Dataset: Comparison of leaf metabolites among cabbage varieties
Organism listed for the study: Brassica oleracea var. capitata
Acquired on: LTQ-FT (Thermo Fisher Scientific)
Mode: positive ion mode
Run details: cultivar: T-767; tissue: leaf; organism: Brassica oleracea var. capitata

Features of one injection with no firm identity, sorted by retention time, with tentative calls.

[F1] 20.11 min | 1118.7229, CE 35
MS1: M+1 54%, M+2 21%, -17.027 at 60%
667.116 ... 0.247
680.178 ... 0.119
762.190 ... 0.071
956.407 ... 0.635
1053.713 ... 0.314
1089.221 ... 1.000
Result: Tentative composition C60H96N9O11+. Another ion of the same compound would help confirm this. Some main peaks are unassigned, so the spectrum may be mixed.

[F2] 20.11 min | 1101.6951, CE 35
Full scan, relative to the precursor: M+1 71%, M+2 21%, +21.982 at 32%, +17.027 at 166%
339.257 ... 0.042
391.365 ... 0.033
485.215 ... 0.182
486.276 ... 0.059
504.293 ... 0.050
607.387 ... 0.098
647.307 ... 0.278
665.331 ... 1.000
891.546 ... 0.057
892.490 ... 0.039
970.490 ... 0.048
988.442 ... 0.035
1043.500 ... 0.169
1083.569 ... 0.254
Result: [M+H]+ of C60H92N8O11; a weak lead is Aureobasidin A, CCC(C)C1NC(=O)C2CCCN2C(=O)C(Cc2ccccc2)N(C)C(=O)C(Cc2ccccc2)NC(=O)C(C(C)C)N(C)C(=O)C(C(C)CC)OC(=O)C(C(C)(C)O)N(C)C(=O)C(CC(C)C)NC(=O)C(C(C)C)N(C)C1=O or something close to it. A better scan would help confirm this.
Assigned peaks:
339.257: C21H31N4+
Ranked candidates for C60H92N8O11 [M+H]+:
Aureobasidin A, CCC(C)C1NC(=O)C2CCCN2C(=O)C(Cc2ccccc2)N(C)C(=O)C(Cc2ccccc2)NC(=O)C(C(C)C)N(C)C(=O)C(C(C)CC)OC(=O)C(C(C)(C)O)N(C)C(=O)C(CC(C)C)NC(=O)C(C(C)C)N(C)C1=O, p=52%
CCC(C)C1OC(=O)C(C(C)(C)O)N(C)C(=O)C(CC(C)C)NC(=O)C(C(C)C)N(C)C(=O)C(CC(C)C)NC(=O)C2CCCN2C(=O)C(Cc2ccccc2)N(C)C(=O)C(Cc2ccccc2)NC(=O)C(C(C)C)N(C)C1=O, p=9%
CCC(C)C1NC(=O)C2CCCN2C(=O)C(Cc2ccccc2)N(C)C(=O)C(Cc2ccccc2)NC(=O)C(C(C)C)N(C)C(=O)C(C(C)CC)OC(=O)C(C(C)CO)N(C)C(=O)C(CC(C)C)NC(=O)C(C(C)C)N(C)C1=O, p=5%
CCC(C)C1NC(=O)C2CCCN2C(=O)C(Cc2ccccc2)N(C)C(=O)C(Cc2ccccc2)NC(=O)C(C(C)C)N(C)C(=O)C(C(C)CC)OC(=O)C(C(O)CC)N(C)C(=O)C(CC(C)C)NC(=O)C(C(C)C)N(C)C1=O, p=4%
CCC(C)C1N=C(O)C2CCCN2C(=O)C(C(O)c2ccccc2)N(C)C(=O)C(Cc2ccccc2)N=C(O)C(C(C)C)N(C)C(=O)C(C(C)CC)OC(=O)C(C(C)C)N(C)C(=O)C(CC(C)C)N=C(O)C(C(C)C)N(C)C1=O, p=4%
other, p=26%

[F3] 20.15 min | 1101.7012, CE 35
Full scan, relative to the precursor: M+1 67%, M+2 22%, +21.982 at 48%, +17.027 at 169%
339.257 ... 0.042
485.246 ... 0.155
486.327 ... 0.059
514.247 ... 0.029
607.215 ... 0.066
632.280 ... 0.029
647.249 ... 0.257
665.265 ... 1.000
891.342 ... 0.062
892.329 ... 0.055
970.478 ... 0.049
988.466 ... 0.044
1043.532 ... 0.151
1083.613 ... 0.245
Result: [M+H]+ of C60H92N8O11; a weak lead is Aureobasidin A, CCC(C)C1NC(=O)C2CCCN2C(=O)C(Cc2ccccc2)N(C)C(=O)C(Cc2ccccc2)NC(=O)C(C(C)C)N(C)C(=O)C(C(C)CC)OC(=O)C(C(C)(C)O)N(C)C(=O)C(CC(C)C)NC(=O)C(C(C)C)N(C)C1=O or something close to it. A better scan would help confirm this.
Assigned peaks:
339.257: C21H31N4+
Ranked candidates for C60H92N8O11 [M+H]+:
Aureobasidin A, CCC(C)C1NC(=O)C2CCCN2C(=O)C(Cc2ccccc2)N(C)C(=O)C(Cc2ccccc2)NC(=O)C(C(C)C)N(C)C(=O)C(C(C)CC)OC(=O)C(C(C)(C)O)N(C)C(=O)C(CC(C)C)NC(=O)C(C(C)C)N(C)C1=O, p=52%
CCC(C)C1OC(=O)C(C(C)(C)O)N(C)C(=O)C(CC(C)C)NC(=O)C(C(C)C)N(C)C(=O)C(CC(C)C)NC(=O)C2CCCN2C(=O)C(Cc2ccccc2)N(C)C(=O)C(Cc2ccccc2)NC(=O)C(C(C)C)N(C)C1=O, p=9%
CCC(C)C1NC(=O)C2CCCN2C(=O)C(Cc2ccccc2)N(C)C(=O)C(Cc2ccccc2)NC(=O)C(C(C)C)N(C)C(=O)C(C(C)CC)OC(=O)C(C(O)CC)N(C)C(=O)C(CC(C)C)NC(=O)C(C(C)C)N(C)C1=O, p=5%
CCC(C)C1N=C(O)C2CCCN2C(=O)C(C(O)c2ccccc2)N(C)C(=O)C(Cc2ccccc2)N=C(O)C(C(C)C)N(C)C(=O)C(C(C)CC)OC(=O)C(C(C)C)N(C)C(=O)C(CC(C)C)N=C(O)C(C(C)C)N(C)C1=O, p=3%
other, p=31%

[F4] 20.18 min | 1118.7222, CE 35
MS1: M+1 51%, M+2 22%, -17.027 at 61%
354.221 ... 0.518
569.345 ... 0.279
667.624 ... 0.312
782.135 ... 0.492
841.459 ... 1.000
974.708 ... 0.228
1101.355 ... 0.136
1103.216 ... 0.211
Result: Tentative composition C60H96N9O11+. Another ion of the same compound would help confirm this.

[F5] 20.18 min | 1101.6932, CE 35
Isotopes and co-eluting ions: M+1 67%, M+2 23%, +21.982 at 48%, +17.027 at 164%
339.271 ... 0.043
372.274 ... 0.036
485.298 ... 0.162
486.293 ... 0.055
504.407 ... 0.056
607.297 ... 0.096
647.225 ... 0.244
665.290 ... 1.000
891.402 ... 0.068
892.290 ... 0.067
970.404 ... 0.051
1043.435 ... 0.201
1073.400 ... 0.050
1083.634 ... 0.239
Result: [M+H]+ of C60H92N8O11; a weak lead is Aureobasidin A, CCC(C)C1NC(=O)C2CCCN2C(=O)C(Cc2ccccc2)N(C)C(=O)C(Cc2ccccc2)NC(=O)C(C(C)C)N(C)C(=O)C(C(C)CC)OC(=O)C(C(C)(C)O)N(C)C(=O)C(CC(C)C)NC(=O)C(C(C)C)N(C)C1=O or something close to it. A better scan would help confirm this.
Ranked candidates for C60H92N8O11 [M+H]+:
Aureobasidin A, CCC(C)C1NC(=O)C2CCCN2C(=O)C(Cc2ccccc2)N(C)C(=O)C(Cc2ccccc2)NC(=O)C(C(C)C)N(C)C(=O)C(C(C)CC)OC(=O)C(C(C)(C)O)N(C)C(=O)C(CC(C)C)NC(=O)C(C(C)C)N(C)C1=O, p=52%
CCC(C)C1OC(=O)C(C(C)(C)O)N(C)C(=O)C(CC(C)C)NC(=O)C(C(C)C)N(C)C(=O)C(CC(C)C)NC(=O)C2CCCN2C(=O)C(Cc2ccccc2)N(C)C(=O)C(Cc2ccccc2)NC(=O)C(C(C)C)N(C)C1=O, p=9%
CCC(C)C1NC(=O)C2CCCN2C(=O)C(Cc2ccccc2)N(C)C(=O)C(Cc2ccccc2)NC(=O)C(C(C)C)N(C)C(=O)C(C(C)CC)OC(=O)C(C(C)CO)N(C)C(=O)C(CC(C)C)NC(=O)C(C(C)C)N(C)C1=O, p=5%
CCC(C)C1NC(=O)C2CCCN2C(=O)C(Cc2ccccc2)N(C)C(=O)C(Cc2ccccc2)NC(=O)C(C(C)C)N(C)C(=O)C(C(C)CC)OC(=O)C(C(O)CC)N(C)C(=O)C(CC(C)C)NC(=O)C(C(C)C)N(C)C1=O, p=4%
CCC(C)C1N=C(O)C2CCCN2C(=O)C(C(O)c2ccccc2)N(C)C(=O)C(Cc2ccccc2)N=C(O)C(C(C)C)N(C)C(=O)C(C(C)CC)OC(=O)C(C(C)C)N(C)C(=O)C(CC(C)C)N=C(O)C(C(C)C)N(C)C1=O, p=4%
other, p=26%

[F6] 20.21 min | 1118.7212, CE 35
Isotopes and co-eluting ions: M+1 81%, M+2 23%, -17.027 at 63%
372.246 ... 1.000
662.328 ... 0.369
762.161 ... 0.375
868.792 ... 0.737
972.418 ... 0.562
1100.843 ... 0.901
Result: Tentative composition C60H96N9O11+. Another ion of the same compound would help confirm this. Some main peaks are unassigned, so the spectrum may be mixed.

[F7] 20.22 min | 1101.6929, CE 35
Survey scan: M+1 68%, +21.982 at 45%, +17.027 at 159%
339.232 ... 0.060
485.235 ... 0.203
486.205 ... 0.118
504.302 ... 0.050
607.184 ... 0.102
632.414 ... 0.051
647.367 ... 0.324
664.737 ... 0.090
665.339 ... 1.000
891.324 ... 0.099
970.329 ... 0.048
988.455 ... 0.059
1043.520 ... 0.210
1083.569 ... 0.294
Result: [M+H]+ of C60H92N8O11; a weak lead is Aureobasidin A, CCC(C)C1NC(=O)C2CCCN2C(=O)C(Cc2ccccc2)N(C)C(=O)C(Cc2ccccc2)NC(=O)C(C(C)C)N(C)C(=O)C(C(C)CC)OC(=O)C(C(C)(C)O)N(C)C(=O)C(CC(C)C)NC(=O)C(C(C)C)N(C)C1=O or something close to it. A better scan would help confirm this.
Ranked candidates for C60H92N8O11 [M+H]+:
Aureobasidin A, CCC(C)C1NC(=O)C2CCCN2C(=O)C(Cc2ccccc2)N(C)C(=O)C(Cc2ccccc2)NC(=O)C(C(C)C)N(C)C(=O)C(C(C)CC)OC(=O)C(C(C)(C)O)N(C)C(=O)C(CC(C)C)NC(=O)C(C(C)C)N(C)C1=O, p=52%
CCC(C)C1OC(=O)C(C(C)(C)O)N(C)C(=O)C(CC(C)C)NC(=O)C(C(C)C)N(C)C(=O)C(CC(C)C)NC(=O)C2CCCN2C(=O)C(Cc2ccccc2)N(C)C(=O)C(Cc2ccccc2)NC(=O)C(C(C)C)N(C)C1=O, p=9%
CCC(C)C1NC(=O)C2CCCN2C(=O)C(Cc2ccccc2)N(C)C(=O)C(Cc2ccccc2)NC(=O)C(C(C)C)N(C)C(=O)C(C(C)CC)OC(=O)C(C(C)CO)N(C)C(=O)C(CC(C)C)NC(=O)C(C(C)C)N(C)C1=O, p=5%
CCC(C)C1NC(=O)C2CCCN2C(=O)C(Cc2ccccc2)N(C)C(=O)C(Cc2ccccc2)NC(=O)C(C(C)C)N(C)C(=O)C(C(C)CC)OC(=O)C(C(O)CC)N(C)C(=O)C(CC(C)C)NC(=O)C(C(C)C)N(C)C1=O, p=4%
CCC(C)C1N=C(O)C2CCCN2C(=O)C(C(O)c2ccccc2)N(C)C(=O)C(Cc2ccccc2)N=C(O)C(C(C)C)N(C)C(=O)C(C(C)CC)OC(=O)C(C(C)C)N(C)C(=O)C(CC(C)C)N=C(O)C(C(C)C)N(C)C1=O, p=4%
other, p=26%

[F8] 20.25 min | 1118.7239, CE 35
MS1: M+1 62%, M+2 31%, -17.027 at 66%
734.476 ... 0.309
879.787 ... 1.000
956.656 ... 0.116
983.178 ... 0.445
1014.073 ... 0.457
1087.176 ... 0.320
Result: Tentative composition C60H96N9O11+. Another ion of the same compound would help confirm this. Some main peaks are unassigned, so the spectrum may be mixed.

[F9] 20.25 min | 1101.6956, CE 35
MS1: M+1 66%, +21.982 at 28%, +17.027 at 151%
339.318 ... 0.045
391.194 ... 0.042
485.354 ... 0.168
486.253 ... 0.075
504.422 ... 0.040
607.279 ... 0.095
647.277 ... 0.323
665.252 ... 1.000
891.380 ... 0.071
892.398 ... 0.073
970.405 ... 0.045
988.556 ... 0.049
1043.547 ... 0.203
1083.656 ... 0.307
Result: [M+H]+ of C60H92N8O11; a weak lead is Aureobasidin A, CCC(C)C1NC(=O)C2CCCN2C(=O)C(Cc2ccccc2)N(C)C(=O)C(Cc2ccccc2)NC(=O)C(C(C)C)N(C)C(=O)C(C(C)CC)OC(=O)C(C(C)(C)O)N(C)C(=O)C(CC(C)C)NC(=O)C(C(C)C)N(C)C1=O or something close to it. A better scan would help confirm this.
Ranked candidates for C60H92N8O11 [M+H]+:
Aureobasidin A, CCC(C)C1NC(=O)C2CCCN2C(=O)C(Cc2ccccc2)N(C)C(=O)C(Cc2ccccc2)NC(=O)C(C(C)C)N(C)C(=O)C(C(C)CC)OC(=O)C(C(C)(C)O)N(C)C(=O)C(CC(C)C)NC(=O)C(C(C)C)N(C)C1=O, p=52%
other, p=48%

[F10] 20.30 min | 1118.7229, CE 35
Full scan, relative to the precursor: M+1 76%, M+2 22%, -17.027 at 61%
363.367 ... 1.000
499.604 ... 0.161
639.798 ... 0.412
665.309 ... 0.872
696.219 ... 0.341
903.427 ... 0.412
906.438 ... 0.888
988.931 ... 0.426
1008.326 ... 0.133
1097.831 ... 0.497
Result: Tentative composition C60H96N9O11+. Another ion of the same compound would help confirm this. Some main peaks are unassigned, so the spectrum may be mixed.

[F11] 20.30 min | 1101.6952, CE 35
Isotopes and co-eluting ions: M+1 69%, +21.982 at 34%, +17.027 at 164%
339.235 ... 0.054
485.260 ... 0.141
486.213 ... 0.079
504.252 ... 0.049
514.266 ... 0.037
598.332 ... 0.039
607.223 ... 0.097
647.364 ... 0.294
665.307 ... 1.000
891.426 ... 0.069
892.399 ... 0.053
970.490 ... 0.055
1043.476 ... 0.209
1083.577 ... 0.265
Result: [M+H]+ of C60H92N8O11; a weak lead is Aureobasidin A, CCC(C)C1NC(=O)C2CCCN2C(=O)C(Cc2ccccc2)N(C)C(=O)C(Cc2ccccc2)NC(=O)C(C(C)C)N(C)C(=O)C(C(C)CC)OC(=O)C(C(C)(C)O)N(C)C(=O)C(CC(C)C)NC(=O)C(C(C)C)N(C)C1=O or something close to it. A better scan would help confirm this.
Ranked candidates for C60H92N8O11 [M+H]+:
Aureobasidin A, CCC(C)C1NC(=O)C2CCCN2C(=O)C(Cc2ccccc2)N(C)C(=O)C(Cc2ccccc2)NC(=O)C(C(C)C)N(C)C(=O)C(C(C)CC)OC(=O)C(C(C)(C)O)N(C)C(=O)C(CC(C)C)NC(=O)C(C(C)C)N(C)C1=O, p=52%
other, p=48%

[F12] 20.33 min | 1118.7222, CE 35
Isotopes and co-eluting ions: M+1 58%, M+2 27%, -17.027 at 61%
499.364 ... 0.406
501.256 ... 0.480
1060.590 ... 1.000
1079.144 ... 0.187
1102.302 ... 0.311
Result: Tentative composition C60H96N9O11+. Another ion of the same compound would help confirm this. Some main peaks are unassigned, so the spectrum may be mixed.

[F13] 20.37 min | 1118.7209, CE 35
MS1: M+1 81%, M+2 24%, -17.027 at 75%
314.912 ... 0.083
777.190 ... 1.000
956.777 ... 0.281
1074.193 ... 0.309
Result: Tentative composition C60H96N9O11+. Another ion of the same compound would help confirm this. Some main peaks are unassigned, so the spectrum may be mixed.

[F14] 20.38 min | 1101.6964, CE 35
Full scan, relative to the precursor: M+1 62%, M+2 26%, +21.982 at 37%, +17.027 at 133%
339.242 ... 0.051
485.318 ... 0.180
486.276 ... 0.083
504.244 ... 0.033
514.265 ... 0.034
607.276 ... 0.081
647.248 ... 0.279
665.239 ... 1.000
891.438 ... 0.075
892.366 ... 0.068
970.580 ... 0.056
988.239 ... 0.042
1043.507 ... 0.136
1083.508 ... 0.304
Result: [M+H]+ of C60H92N8O11; a weak lead is Aureobasidin A, CCC(C)C1NC(=O)C2CCCN2C(=O)C(Cc2ccccc2)N(C)C(=O)C(Cc2ccccc2)NC(=O)C(C(C)C)N(C)C(=O)C(C(C)CC)OC(=O)C(C(C)(C)O)N(C)C(=O)C(CC(C)C)NC(=O)C(C(C)C)N(C)C1=O or something close to it. A better scan would help confirm this.
Assigned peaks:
339.242: C22H31N2O+
665.239: C33H37N4O11+
Ranked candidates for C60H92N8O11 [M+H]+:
Aureobasidin A, CCC(C)C1NC(=O)C2CCCN2C(=O)C(Cc2ccccc2)N(C)C(=O)C(Cc2ccccc2)NC(=O)C(C(C)C)N(C)C(=O)C(C(C)CC)OC(=O)C(C(C)(C)O)N(C)C(=O)C(CC(C)C)NC(=O)C(C(C)C)N(C)C1=O, p=52%
CCC(C)C1OC(=O)C(C(C)(C)O)N(C)C(=O)C(CC(C)C)NC(=O)C(C(C)C)N(C)C(=O)C(CC(C)C)NC(=O)C2CCCN2C(=O)C(Cc2ccccc2)N(C)C(=O)C(Cc2ccccc2)NC(=O)C(C(C)C)N(C)C1=O, p=5%
CCC(C)C1NC(=O)C2CCCN2C(=O)C(Cc2ccccc2)N(C)C(=O)C(Cc2ccccc2)NC(=O)C(C(C)C)N(C)C(=O)C(C(C)CC)OC(=O)C(C(C)CO)N(C)C(=O)C(CC(C)C)NC(=O)C(C(C)C)N(C)C1=O, p=3%
other, p=40%

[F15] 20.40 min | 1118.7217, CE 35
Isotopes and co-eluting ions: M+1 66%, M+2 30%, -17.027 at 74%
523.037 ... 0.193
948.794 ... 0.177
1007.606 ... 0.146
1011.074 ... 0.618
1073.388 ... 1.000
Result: Tentative composition C60H96N9O11+. Another ion of the same compound would help confirm this. Some main peaks are unassigned, so the spectrum may be mixed.

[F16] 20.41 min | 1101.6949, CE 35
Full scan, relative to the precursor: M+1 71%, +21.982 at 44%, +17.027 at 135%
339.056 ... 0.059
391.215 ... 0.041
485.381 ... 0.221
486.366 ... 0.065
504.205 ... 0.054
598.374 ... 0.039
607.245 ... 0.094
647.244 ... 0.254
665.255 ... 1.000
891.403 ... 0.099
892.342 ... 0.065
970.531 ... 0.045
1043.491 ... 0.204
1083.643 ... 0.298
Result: [M+H]+ of C60H92N8O11; a weak lead is Aureobasidin A, CCC(C)C1NC(=O)C2CCCN2C(=O)C(Cc2ccccc2)N(C)C(=O)C(Cc2ccccc2)NC(=O)C(C(C)C)N(C)C(=O)C(C(C)CC)OC(=O)C(C(C)(C)O)N(C)C(=O)C(CC(C)C)NC(=O)C(C(C)C)N(C)C1=O or something close to it. Likely class: Peptidomimetics. A better scan would help confirm this.
Assigned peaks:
665.255: C32H37N6O10+
Ranked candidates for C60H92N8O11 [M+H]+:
Aureobasidin A, CCC(C)C1NC(=O)C2CCCN2C(=O)C(Cc2ccccc2)N(C)C(=O)C(Cc2ccccc2)NC(=O)C(C(C)C)N(C)C(=O)C(C(C)CC)OC(=O)C(C(C)(C)O)N(C)C(=O)C(CC(C)C)NC(=O)C(C(C)C)N(C)C1=O, p=52%
CCC(C)C1OC(=O)C(C(C)(C)O)N(C)C(=O)C(CC(C)C)NC(=O)C(C(C)C)N(C)C(=O)C(CC(C)C)NC(=O)C2CCCN2C(=O)C(Cc2ccccc2)N(C)C(=O)C(Cc2ccccc2)NC(=O)C(C(C)C)N(C)C1=O, p=10%
CCC(C)C1N=C(O)C2CCCN2C(=O)C(C(O)c2ccccc2)N(C)C(=O)C(Cc2ccccc2)N=C(O)C(C(C)C)N(C)C(=O)C(C(C)CC)OC(=O)C(C(C)C)N(C)C(=O)C(CC(C)C)N=C(O)C(C(C)C)N(C)C1=O, p=6%
CCC(C)C1NC(=O)C2CCCN2C(=O)C(Cc2ccccc2)N(C)C(=O)C(Cc2ccccc2)NC(=O)C(C(C)C)N(C)C(=O)C(C(C)CC)OC(=O)C(C(O)CC)N(C)C(=O)C(CC(C)C)NC(=O)C(C(C)C)N(C)C1=O, p=4%
CCC(C)C1NC(=O)C2CCCN2C(=O)C(Cc2ccccc2)N(C)C(=O)C(Cc2ccccc2)NC(=O)C(C(C)C)N(C)C(=O)C(C(C)CC)OC(=O)C(C(C)CO)N(C)C(=O)C(CC(C)C)NC(=O)C(C(C)C)N(C)C1=O, p=3%
other, p=25%

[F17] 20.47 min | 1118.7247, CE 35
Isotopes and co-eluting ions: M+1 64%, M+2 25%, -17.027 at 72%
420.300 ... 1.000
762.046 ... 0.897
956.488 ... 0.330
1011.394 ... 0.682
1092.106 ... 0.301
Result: Tentative composition C60H96N9O11+. Another ion of the same compound would help confirm this. Some main peaks are unassigned, so the spectrum may be mixed.

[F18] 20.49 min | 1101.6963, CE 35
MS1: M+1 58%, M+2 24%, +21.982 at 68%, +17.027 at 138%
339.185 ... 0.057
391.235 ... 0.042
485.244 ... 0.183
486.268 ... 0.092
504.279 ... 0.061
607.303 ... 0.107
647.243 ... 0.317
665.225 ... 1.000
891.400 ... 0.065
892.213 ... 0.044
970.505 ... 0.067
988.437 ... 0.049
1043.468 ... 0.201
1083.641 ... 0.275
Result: [M+H]+ of C60H92N8O11; a weak lead is Aureobasidin A, CCC(C)C1NC(=O)C2CCCN2C(=O)C(Cc2ccccc2)N(C)C(=O)C(Cc2ccccc2)NC(=O)C(C(C)C)N(C)C(=O)C(C(C)CC)OC(=O)C(C(C)(C)O)N(C)C(=O)C(CC(C)C)NC(=O)C(C(C)C)N(C)C1=O or something close to it. A better scan would help confirm this.
Assigned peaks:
665.225: C31H33N6O11+
Ranked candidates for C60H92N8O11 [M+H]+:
Aureobasidin A, CCC(C)C1NC(=O)C2CCCN2C(=O)C(Cc2ccccc2)N(C)C(=O)C(Cc2ccccc2)NC(=O)C(C(C)C)N(C)C(=O)C(C(C)CC)OC(=O)C(C(C)(C)O)N(C)C(=O)C(CC(C)C)NC(=O)C(C(C)C)N(C)C1=O, p=52%
CCC(C)C1OC(=O)C(C(C)(C)O)N(C)C(=O)C(CC(C)C)NC(=O)C(C(C)C)N(C)C(=O)C(CC(C)C)NC(=O)C2CCCN2C(=O)C(Cc2ccccc2)N(C)C(=O)C(Cc2ccccc2)NC(=O)C(C(C)C)N(C)C1=O, p=5%
CCC(C)C1NC(=O)C2CCCN2C(=O)C(Cc2ccccc2)N(C)C(=O)C(Cc2ccccc2)NC(=O)C(C(C)C)N(C)C(=O)C(C(C)CC)OC(=O)C(C(C)CO)N(C)C(=O)C(CC(C)C)NC(=O)C(C(C)C)N(C)C1=O, p=3%
other, p=40%

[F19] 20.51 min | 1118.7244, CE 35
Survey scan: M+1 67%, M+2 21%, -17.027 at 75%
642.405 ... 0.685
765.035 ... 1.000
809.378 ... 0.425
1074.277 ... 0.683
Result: Tentative composition C60H96N9O11+. Another ion of the same compound would help confirm this. Some main peaks are unassigned, so the spectrum may be mixed.

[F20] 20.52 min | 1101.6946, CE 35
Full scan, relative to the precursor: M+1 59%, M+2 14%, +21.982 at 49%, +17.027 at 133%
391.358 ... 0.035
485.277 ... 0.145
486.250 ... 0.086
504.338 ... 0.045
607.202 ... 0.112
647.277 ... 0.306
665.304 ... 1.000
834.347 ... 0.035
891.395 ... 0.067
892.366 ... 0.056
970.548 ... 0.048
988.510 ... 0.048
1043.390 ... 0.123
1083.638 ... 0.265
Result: [M+H]+ of C60H92N8O11; a weak lead is Aureobasidin A, CCC(C)C1NC(=O)C2CCCN2C(=O)C(Cc2ccccc2)N(C)C(=O)C(Cc2ccccc2)NC(=O)C(C(C)C)N(C)C(=O)C(C(C)CC)OC(=O)C(C(C)(C)O)N(C)C(=O)C(CC(C)C)NC(=O)C(C(C)C)N(C)C1=O or something close to it. A better scan would help confirm this.
Assigned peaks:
607.202: C30H31N4O10+
970.548: C54H76N5O11+
Ranked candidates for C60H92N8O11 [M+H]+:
Aureobasidin A, CCC(C)C1NC(=O)C2CCCN2C(=O)C(Cc2ccccc2)N(C)C(=O)C(Cc2ccccc2)NC(=O)C(C(C)C)N(C)C(=O)C(C(C)CC)OC(=O)C(C(C)(C)O)N(C)C(=O)C(CC(C)C)NC(=O)C(C(C)C)N(C)C1=O, p=52%
CCC(C)C1OC(=O)C(C(C)(C)O)N(C)C(=O)C(CC(C)C)NC(=O)C(C(C)C)N(C)C(=O)C(CC(C)C)NC(=O)C2CCCN2C(=O)C(Cc2ccccc2)N(C)C(=O)C(Cc2ccccc2)NC(=O)C(C(C)C)N(C)C1=O, p=5%
CCC(C)C1NC(=O)C2CCCN2C(=O)C(Cc2ccccc2)N(C)C(=O)C(Cc2ccccc2)NC(=O)C(C(C)C)N(C)C(=O)C(C(C)CC)OC(=O)C(C(C)CO)N(C)C(=O)C(CC(C)C)NC(=O)C(C(C)C)N(C)C1=O, p=3%
other, p=40%

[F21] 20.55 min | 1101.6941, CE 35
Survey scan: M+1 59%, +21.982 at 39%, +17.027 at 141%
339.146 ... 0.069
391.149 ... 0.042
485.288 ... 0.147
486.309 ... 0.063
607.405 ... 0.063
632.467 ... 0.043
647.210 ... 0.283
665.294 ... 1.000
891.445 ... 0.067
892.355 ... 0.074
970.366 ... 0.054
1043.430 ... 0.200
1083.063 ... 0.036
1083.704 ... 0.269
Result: [M+H]+ of C60H92N8O11; a weak lead is Aureobasidin A, CCC(C)C1NC(=O)C2CCCN2C(=O)C(Cc2ccccc2)N(C)C(=O)C(Cc2ccccc2)NC(=O)C(C(C)C)N(C)C(=O)C(C(C)CC)OC(=O)C(C(C)(C)O)N(C)C(=O)C(CC(C)C)NC(=O)C(C(C)C)N(C)C1=O or something close to it. A better scan would help confirm this.
Assigned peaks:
647.210: C31H31N6O10+
Ranked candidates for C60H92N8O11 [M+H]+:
Aureobasidin A, CCC(C)C1NC(=O)C2CCCN2C(=O)C(Cc2ccccc2)N(C)C(=O)C(Cc2ccccc2)NC(=O)C(C(C)C)N(C)C(=O)C(C(C)CC)OC(=O)C(C(C)(C)O)N(C)C(=O)C(CC(C)C)NC(=O)C(C(C)C)N(C)C1=O, p=52%
CCC(C)C1OC(=O)C(C(C)(C)O)N(C)C(=O)C(CC(C)C)NC(=O)C(C(C)C)N(C)C(=O)C(CC(C)C)NC(=O)C2CCCN2C(=O)C(Cc2ccccc2)N(C)C(=O)C(Cc2ccccc2)NC(=O)C(C(C)C)N(C)C1=O, p=5%
CCC(C)C1NC(=O)C2CCCN2C(=O)C(Cc2ccccc2)N(C)C(=O)C(Cc2ccccc2)NC(=O)C(C(C)C)N(C)C(=O)C(C(C)CC)OC(=O)C(C(C)CO)N(C)C(=O)C(CC(C)C)NC(=O)C(C(C)C)N(C)C1=O, p=3%
other, p=40%

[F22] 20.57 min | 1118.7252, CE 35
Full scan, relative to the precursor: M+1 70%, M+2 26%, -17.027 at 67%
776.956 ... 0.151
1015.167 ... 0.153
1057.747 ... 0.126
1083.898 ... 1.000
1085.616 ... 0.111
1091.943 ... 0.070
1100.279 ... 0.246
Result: Tentative composition C60H96N9O11+. Another ion of the same compound would help confirm this. Some main peaks are unassigned, so the spectrum may be mixed.

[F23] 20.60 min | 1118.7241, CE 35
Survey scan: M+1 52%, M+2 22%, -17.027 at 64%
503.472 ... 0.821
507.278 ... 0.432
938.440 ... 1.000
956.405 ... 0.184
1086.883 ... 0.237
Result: Tentative composition C60H96N9O11+. Another ion of the same compound would help confirm this. Some main peaks are unassigned, so the spectrum may be mixed.

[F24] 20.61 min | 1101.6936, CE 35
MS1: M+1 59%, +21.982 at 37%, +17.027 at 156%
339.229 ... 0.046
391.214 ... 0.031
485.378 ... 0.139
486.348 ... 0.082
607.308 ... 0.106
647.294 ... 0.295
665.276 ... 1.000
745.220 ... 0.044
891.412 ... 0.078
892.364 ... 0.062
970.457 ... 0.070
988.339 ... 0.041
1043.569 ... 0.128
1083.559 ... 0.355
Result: [M+H]+ of C60H92N8O11; a weak lead is Aureobasidin A, CCC(C)C1NC(=O)C2CCCN2C(=O)C(Cc2ccccc2)N(C)C(=O)C(Cc2ccccc2)NC(=O)C(C(C)C)N(C)C(=O)C(C(C)CC)OC(=O)C(C(C)(C)O)N(C)C(=O)C(CC(C)C)NC(=O)C(C(C)C)N(C)C1=O or something close to it. Likely class: Peptidomimetics. A better scan would help confirm this.
Ranked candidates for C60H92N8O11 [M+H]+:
Aureobasidin A, CCC(C)C1NC(=O)C2CCCN2C(=O)C(Cc2ccccc2)N(C)C(=O)C(Cc2ccccc2)NC(=O)C(C(C)C)N(C)C(=O)C(C(C)CC)OC(=O)C(C(C)(C)O)N(C)C(=O)C(CC(C)C)NC(=O)C(C(C)C)N(C)C1=O, p=52%
CCC(C)C1OC(=O)C(C(C)(C)O)N(C)C(=O)C(CC(C)C)NC(=O)C(C(C)C)N(C)C(=O)C(CC(C)C)NC(=O)C2CCCN2C(=O)C(Cc2ccccc2)N(C)C(=O)C(Cc2ccccc2)NC(=O)C(C(C)C)N(C)C1=O, p=10%
CCC(C)C1N=C(O)C2CCCN2C(=O)C(C(O)c2ccccc2)N(C)C(=O)C(Cc2ccccc2)N=C(O)C(C(C)C)N(C)C(=O)C(C(C)CC)OC(=O)C(C(C)C)N(C)C(=O)C(CC(C)C)N=C(O)C(C(C)C)N(C)C1=O, p=6%
CCC(C)C1NC(=O)C2CCCN2C(=O)C(Cc2ccccc2)N(C)C(=O)C(Cc2ccccc2)NC(=O)C(C(C)C)N(C)C(=O)C(C(C)CC)OC(=O)C(C(O)CC)N(C)C(=O)C(CC(C)C)NC(=O)C(C(C)C)N(C)C1=O, p=4%
CCC(C)C1NC(=O)C2CCCN2C(=O)C(Cc2ccccc2)N(C)C(=O)C(Cc2ccccc2)NC(=O)C(C(C)C)N(C)C(=O)C(C(C)CC)OC(=O)C(C(C)CO)N(C)C(=O)C(CC(C)C)NC(=O)C(C(C)C)N(C)C1=O, p=3%
other, p=25%

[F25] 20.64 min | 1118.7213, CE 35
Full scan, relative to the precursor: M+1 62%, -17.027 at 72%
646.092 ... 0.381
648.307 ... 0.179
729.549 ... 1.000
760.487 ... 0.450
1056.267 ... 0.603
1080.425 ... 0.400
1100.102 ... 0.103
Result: Tentative composition C60H96N9O11+. Another ion of the same compound would help confirm this.

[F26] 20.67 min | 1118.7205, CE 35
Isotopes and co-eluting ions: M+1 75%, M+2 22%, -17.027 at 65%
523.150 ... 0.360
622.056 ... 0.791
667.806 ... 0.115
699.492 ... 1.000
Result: Tentative composition C60H96N9O11+. Another ion of the same compound would help confirm this. Some main peaks are unassigned, so the spectrum may be mixed.

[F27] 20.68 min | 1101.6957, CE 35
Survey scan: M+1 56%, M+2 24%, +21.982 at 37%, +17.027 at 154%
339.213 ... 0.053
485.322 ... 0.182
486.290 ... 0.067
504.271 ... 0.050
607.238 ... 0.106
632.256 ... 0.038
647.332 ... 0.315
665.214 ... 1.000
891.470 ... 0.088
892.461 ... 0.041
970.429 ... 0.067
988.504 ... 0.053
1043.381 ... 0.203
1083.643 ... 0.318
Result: [M+H]+ of C60H92N8O11; a weak lead is Aureobasidin A, CCC(C)C1NC(=O)C2CCCN2C(=O)C(Cc2ccccc2)N(C)C(=O)C(Cc2ccccc2)NC(=O)C(C(C)C)N(C)C(=O)C(C(C)CC)OC(=O)C(C(C)(C)O)N(C)C(=O)C(CC(C)C)NC(=O)C(C(C)C)N(C)C1=O or something close to it. A better scan would help confirm this.
Ranked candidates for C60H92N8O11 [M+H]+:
Aureobasidin A, CCC(C)C1NC(=O)C2CCCN2C(=O)C(Cc2ccccc2)N(C)C(=O)C(Cc2ccccc2)NC(=O)C(C(C)C)N(C)C(=O)C(C(C)CC)OC(=O)C(C(C)(C)O)N(C)C(=O)C(CC(C)C)NC(=O)C(C(C)C)N(C)C1=O, p=52%
CCC(C)C1OC(=O)C(C(C)(C)O)N(C)C(=O)C(CC(C)C)NC(=O)C(C(C)C)N(C)C(=O)C(CC(C)C)NC(=O)C2CCCN2C(=O)C(Cc2ccccc2)N(C)C(=O)C(Cc2ccccc2)NC(=O)C(C(C)C)N(C)C1=O, p=5%
CCC(C)C1NC(=O)C2CCCN2C(=O)C(Cc2ccccc2)N(C)C(=O)C(Cc2ccccc2)NC(=O)C(C(C)C)N(C)C(=O)C(C(C)CC)OC(=O)C(C(C)CO)N(C)C(=O)C(CC(C)C)NC(=O)C(C(C)C)N(C)C1=O, p=3%
other, p=40%

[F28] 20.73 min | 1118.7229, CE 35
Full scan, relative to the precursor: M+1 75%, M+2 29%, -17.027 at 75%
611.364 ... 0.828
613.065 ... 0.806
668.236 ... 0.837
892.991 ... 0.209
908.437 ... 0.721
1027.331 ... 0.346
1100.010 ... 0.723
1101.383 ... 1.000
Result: Tentative composition C60H96N9O11+. Another ion of the same compound would help confirm this. Some main peaks are unassigned, so the spectrum may be mixed.

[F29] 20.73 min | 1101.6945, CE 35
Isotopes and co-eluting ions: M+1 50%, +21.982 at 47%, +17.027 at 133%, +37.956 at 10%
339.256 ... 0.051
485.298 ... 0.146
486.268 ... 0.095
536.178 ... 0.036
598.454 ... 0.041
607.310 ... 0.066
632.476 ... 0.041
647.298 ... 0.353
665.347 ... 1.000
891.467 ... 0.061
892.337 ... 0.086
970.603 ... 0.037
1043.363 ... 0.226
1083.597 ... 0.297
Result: [M+H]+ of C60H92N8O11; a weak lead is Aureobasidin A, CCC(C)C1NC(=O)C2CCCN2C(=O)C(Cc2ccccc2)N(C)C(=O)C(Cc2ccccc2)NC(=O)C(C(C)C)N(C)C(=O)C(C(C)CC)OC(=O)C(C(C)(C)O)N(C)C(=O)C(CC(C)C)NC(=O)C(C(C)C)N(C)C1=O or something close to it. A better scan would help confirm this.
Assigned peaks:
339.256: C21H31N4+
891.467: C45H63N8O11+
Ranked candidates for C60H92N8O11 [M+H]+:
Aureobasidin A, CCC(C)C1NC(=O)C2CCCN2C(=O)C(Cc2ccccc2)N(C)C(=O)C(Cc2ccccc2)NC(=O)C(C(C)C)N(C)C(=O)C(C(C)CC)OC(=O)C(C(C)(C)O)N(C)C(=O)C(CC(C)C)NC(=O)C(C(C)C)N(C)C1=O, p=52%
CCC(C)C1OC(=O)C(C(C)(C)O)N(C)C(=O)C(CC(C)C)NC(=O)C(C(C)C)N(C)C(=O)C(CC(C)C)NC(=O)C2CCCN2C(=O)C(Cc2ccccc2)N(C)C(=O)C(Cc2ccccc2)NC(=O)C(C(C)C)N(C)C1=O, p=5%
CCC(C)C1NC(=O)C2CCCN2C(=O)C(Cc2ccccc2)N(C)C(=O)C(Cc2ccccc2)NC(=O)C(C(C)C)N(C)C(=O)C(C(C)CC)OC(=O)C(C(C)CO)N(C)C(=O)C(CC(C)C)NC(=O)C(C(C)C)N(C)C1=O, p=3%
other, p=40%
